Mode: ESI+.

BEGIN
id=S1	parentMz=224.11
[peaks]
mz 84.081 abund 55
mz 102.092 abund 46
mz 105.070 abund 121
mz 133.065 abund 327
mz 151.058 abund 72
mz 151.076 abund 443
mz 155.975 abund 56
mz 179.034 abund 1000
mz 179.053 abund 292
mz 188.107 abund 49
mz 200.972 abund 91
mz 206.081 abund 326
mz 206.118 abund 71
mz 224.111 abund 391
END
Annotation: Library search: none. No confident formula. Fragments with one fitting formula: 105.070 C8H9+, 84.081 C5H10N+. Elutes at 1.1 min.

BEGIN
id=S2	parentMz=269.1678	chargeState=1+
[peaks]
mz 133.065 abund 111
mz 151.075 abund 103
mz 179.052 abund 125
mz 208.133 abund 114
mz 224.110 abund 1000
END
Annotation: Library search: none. No confident formula. Elutes at 1.1 min.

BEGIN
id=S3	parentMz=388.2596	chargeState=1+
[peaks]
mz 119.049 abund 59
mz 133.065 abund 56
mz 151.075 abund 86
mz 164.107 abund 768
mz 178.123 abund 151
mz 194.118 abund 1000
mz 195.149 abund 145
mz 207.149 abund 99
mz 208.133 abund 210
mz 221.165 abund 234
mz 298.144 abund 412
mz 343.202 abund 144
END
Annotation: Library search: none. No confident formula. Fragments with one fitting formula: 164.107 C10H14NO+. Elutes at 1.1 min.

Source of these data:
Source given for the study: environmental samples
Acquired on: Q Exactive
Preparation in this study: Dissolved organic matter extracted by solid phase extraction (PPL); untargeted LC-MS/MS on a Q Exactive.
Sample metadata: material: coral reef dissolved organic matter (PPL extract); extract: solid phase extraction PPL; setting: coral reef incubation experiment
Data set: Coral reef DOM - REACTOME Hawaii 2017
